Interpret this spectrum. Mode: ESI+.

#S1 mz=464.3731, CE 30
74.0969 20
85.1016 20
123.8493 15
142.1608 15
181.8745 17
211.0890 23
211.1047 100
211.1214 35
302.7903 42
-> Unassigned. It comes off at 1331 s.

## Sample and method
Instrument: Thermo Q Exactive HF-X Orbitrap
Study design: Hep3B liver cells expressing wild type or I148M mutant PNPLA3 were grown with or without oleic acid to study effects on the cellular lipidome. The design crosses genotype with oleic acid supplementation, with three biological replicates and technical injections each.
This injection: method: data-dependent MS2, positive mode; run type: pooled QC; material: Hep3B Cells; chromatography: Reversed phase; Thermo Accucore C30 (150 x 2.1mm,2.6um)
Dataset: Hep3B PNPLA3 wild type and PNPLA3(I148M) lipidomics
